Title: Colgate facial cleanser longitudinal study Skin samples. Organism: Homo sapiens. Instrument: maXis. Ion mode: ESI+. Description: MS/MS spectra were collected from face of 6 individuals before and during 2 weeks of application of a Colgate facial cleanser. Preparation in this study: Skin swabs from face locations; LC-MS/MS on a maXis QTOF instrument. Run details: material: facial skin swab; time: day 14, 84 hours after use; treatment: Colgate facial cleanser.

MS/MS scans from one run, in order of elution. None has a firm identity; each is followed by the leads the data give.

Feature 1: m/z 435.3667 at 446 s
89.0592 ... 14
107.0693 ... 15 [C4H11O3+]
133.0856 ... 37
157.1278 ... 14
168.1341 ... 14
203.1007 ... 18
239.1467 ... 100 [C10H23O6+ (C14H28 lost)]
347.3125 ... 23 [C20H43O4+ (C4H8O2 lost)]
433.2153 ... 15
435.3692 ... 75 [precursor]
Call: Ion formula probably C24H51O6+. Estimated probability 0.58.
Structure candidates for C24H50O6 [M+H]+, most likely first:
- CCCCCCCCCCCCCCOCCOCCOCCOCCOCCO: 0.36
- CCCCCCCCOCCOCCOCCOCCOCCOCCCCCC: 0.05
- CCCCCCCOCCOCCOCCOCCOCCOCCCCCCC: 0.04
- something else: 0.55

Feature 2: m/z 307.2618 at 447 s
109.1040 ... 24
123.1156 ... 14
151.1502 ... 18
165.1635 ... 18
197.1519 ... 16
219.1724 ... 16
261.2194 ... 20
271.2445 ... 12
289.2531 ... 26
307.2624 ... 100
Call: Ion formula C20H35O2+; adduct and structure open.

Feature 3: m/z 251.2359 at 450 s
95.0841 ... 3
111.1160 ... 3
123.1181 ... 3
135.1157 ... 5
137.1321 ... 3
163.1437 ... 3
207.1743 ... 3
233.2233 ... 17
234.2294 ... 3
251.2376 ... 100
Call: Ion formula C17H31O+; adduct and structure open.

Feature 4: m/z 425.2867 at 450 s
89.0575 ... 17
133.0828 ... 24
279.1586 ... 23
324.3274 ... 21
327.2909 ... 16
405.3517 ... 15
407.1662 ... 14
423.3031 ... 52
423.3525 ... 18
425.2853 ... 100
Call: Ion formula probably C22H42NaO6+. Another ion of the same compound would help confirm this.

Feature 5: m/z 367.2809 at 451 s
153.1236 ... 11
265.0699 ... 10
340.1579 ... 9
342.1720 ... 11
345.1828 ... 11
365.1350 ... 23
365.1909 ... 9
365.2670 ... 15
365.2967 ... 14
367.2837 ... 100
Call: Ion formula C20H40NaO4+; adduct and structure open. Another ion of the same compound would help confirm this.

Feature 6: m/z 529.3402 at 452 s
133.0872 ... 13
177.1124 ... 4 [C8H17O4+]
239.1480 ... 11
260.1358 ... 4
449.3820 ... 100 [C25H53O6+ (SO3 lost)]
450.3856 ... 11
451.3938 ... 5
499.8081 ... 4
513.3659 ... 4
527.3500 ... 10
Call: Likely formula C25H52O9S ([M+H]+, ion C25H53O9S+). Another ion of the same compound would help confirm this. Estimated probability 0.72.

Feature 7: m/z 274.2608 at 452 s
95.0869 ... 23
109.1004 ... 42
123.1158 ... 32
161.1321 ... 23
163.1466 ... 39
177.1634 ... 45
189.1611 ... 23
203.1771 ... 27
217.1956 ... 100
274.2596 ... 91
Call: No annotation.

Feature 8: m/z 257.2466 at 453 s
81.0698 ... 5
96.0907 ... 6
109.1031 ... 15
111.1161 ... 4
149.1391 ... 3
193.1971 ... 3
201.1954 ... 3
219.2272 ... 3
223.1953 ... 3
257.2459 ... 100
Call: Ion formula probably C16H33O2+.

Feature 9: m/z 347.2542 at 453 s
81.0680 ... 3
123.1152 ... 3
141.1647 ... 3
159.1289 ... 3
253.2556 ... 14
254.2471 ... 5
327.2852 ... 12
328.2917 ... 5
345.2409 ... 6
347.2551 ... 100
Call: Ion formula probably C20H36NaO3+. Another ion of the same compound would help confirm this.

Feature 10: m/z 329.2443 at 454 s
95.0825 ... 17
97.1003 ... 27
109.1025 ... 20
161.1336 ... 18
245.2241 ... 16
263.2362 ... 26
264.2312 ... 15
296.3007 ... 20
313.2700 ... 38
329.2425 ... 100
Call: Ion formula C20H34NaO2+; adduct and structure open. Another ion of the same compound would help confirm this.

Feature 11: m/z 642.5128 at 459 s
133.0850 ... 17 [C6H13O3+]
177.1137 ... 6
327.2003 ... 4 [C14H31O8+]
415.2474 ... 3
559.4193 ... 4
581.4667 ... 4
582.4629 ... 3
625.4911 ... 21 [C33H69O10+ (NH3 lost)]
626.4975 ... 3
642.5144 ... 100 [precursor]
Call: Ion formula C33H72NO10+; adduct and structure open. A better scan would help confirm this. Estimated probability 0.93.

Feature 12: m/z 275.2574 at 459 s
103.0693 ... 9
149.1318 ... 6 [C11H17+ (C5H18O3 lost)]
165.1574 ... 5
254.0166 ... 8
254.0668 ... 6
257.2464 ... 100 [C16H33O2+ (H2O lost)]
258.1791 ... 7
258.2497 ... 19
259.1588 ... 9
273.2623 ... 9
Call: Ion formula probably C16H35O3+. Estimated probability 0.68.
Structure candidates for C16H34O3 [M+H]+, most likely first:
- 6-(1-hydroxypentyl)undecane-5,7-diol, CCCCC(O)C(C(O)CCCC)C(O)CCCC: 0.11
- something else: 0.89

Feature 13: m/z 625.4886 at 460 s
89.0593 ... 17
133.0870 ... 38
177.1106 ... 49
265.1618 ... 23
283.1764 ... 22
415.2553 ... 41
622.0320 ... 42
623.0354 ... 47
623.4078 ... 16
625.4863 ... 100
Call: Ion formula probably C33H69O10+.

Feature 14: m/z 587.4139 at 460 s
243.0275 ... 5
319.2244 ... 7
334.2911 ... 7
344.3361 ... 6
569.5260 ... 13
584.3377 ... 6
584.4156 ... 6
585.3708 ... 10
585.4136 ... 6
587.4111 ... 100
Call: Ion formula probably C30H60NaO9+. A better scan would help confirm this.

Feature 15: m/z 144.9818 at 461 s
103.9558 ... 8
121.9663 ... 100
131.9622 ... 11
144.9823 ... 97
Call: Likely inorganic or metal-containing ion. Estimated probability 0.80.
